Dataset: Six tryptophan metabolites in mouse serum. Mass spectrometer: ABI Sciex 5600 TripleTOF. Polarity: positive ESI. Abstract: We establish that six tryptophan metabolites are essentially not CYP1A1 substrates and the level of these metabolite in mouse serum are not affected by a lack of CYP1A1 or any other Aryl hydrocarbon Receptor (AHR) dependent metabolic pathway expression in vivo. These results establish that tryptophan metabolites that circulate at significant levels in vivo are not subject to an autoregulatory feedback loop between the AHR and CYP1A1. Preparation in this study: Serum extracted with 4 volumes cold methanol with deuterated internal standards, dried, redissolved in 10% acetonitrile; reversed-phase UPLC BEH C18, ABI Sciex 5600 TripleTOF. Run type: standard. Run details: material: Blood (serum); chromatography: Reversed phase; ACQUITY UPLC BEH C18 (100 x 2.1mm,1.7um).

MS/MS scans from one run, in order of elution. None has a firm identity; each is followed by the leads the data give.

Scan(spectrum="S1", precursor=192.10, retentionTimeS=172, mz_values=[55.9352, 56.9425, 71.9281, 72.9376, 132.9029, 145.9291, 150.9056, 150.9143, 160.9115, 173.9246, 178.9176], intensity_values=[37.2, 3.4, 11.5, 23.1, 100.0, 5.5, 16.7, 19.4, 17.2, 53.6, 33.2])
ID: Reads as inorganic or metal-containing ion. Confidence 0.80.

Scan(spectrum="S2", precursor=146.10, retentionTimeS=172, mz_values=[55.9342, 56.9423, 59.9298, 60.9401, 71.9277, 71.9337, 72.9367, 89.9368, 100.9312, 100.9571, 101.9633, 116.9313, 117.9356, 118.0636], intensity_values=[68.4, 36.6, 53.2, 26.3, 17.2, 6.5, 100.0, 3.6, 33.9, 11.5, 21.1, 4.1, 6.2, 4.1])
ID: Reads as inorganic or metal-containing ion. Confidence 0.80.

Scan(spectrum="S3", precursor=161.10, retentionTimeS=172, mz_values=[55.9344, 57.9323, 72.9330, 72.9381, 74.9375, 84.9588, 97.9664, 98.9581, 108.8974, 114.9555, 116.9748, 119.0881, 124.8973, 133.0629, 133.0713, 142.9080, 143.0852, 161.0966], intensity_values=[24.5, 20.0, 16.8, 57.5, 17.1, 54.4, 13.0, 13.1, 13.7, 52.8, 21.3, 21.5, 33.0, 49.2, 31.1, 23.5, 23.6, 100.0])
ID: Reads as inorganic or metal-containing ion. A better scan would help confirm this. Confidence 0.78.

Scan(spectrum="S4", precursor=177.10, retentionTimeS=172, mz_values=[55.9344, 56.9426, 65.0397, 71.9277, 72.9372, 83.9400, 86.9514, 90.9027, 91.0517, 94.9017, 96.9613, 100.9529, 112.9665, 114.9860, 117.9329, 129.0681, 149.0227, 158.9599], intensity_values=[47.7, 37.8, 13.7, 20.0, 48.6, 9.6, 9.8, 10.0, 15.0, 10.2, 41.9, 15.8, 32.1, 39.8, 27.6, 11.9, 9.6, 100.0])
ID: Reads as inorganic or metal-containing ion. Confidence 0.80.

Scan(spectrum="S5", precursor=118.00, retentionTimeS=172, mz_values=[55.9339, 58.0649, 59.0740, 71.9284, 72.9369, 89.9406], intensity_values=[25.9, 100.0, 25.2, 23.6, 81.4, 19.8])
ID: Reads as inorganic or metal-containing ion. Confidence 0.80.

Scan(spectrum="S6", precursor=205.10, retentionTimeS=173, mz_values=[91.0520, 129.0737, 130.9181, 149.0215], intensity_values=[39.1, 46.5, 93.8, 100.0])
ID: Reads as inorganic or metal-containing ion. A better scan would help confirm this. Confidence 0.78.

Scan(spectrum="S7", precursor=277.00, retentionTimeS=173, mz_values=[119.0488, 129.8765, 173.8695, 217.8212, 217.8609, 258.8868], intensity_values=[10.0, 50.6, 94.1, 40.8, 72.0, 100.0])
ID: Reads as inorganic or metal-containing ion. A better scan would help confirm this. Confidence 0.78.

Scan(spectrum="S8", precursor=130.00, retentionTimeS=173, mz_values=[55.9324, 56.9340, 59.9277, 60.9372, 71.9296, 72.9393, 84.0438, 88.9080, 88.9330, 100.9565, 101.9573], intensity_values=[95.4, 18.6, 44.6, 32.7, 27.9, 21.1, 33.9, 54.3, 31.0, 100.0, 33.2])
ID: Reads as inorganic or metal-containing ion. Confidence 0.80.

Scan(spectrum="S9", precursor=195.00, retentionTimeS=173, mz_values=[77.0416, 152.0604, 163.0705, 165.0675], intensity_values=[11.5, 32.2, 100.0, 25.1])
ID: Reads as inorganic or metal-containing ion. A better scan would help confirm this. Confidence 0.78.

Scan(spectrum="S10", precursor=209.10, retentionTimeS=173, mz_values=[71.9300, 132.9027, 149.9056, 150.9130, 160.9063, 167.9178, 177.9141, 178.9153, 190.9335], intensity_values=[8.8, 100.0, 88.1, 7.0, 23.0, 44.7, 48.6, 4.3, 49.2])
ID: Reads as inorganic or metal-containing ion. Confidence 0.80.

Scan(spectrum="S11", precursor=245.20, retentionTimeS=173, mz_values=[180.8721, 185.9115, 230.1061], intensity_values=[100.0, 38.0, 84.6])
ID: Reads as inorganic or metal-containing ion. A better scan would help confirm this. Confidence 0.78.

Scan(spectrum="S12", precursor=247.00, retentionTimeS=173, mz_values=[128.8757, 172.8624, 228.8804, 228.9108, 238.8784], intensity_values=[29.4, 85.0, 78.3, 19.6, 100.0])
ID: Reads as inorganic or metal-containing ion. A better scan would help confirm this. Confidence 0.78.

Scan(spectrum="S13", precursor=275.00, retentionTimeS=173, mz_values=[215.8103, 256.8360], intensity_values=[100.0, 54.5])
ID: Reads as inorganic or metal-containing ion. A better scan would help confirm this. Confidence 0.78.

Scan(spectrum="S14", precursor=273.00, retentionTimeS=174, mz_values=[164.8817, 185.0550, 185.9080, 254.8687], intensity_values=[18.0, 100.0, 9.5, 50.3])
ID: Reads as inorganic or metal-containing ion. A better scan would help confirm this. Confidence 0.78.

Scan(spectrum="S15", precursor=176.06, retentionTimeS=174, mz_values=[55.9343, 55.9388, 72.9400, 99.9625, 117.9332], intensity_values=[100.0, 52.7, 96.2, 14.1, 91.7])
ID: Reads as inorganic or metal-containing ion. A better scan would help confirm this. Confidence 0.78.
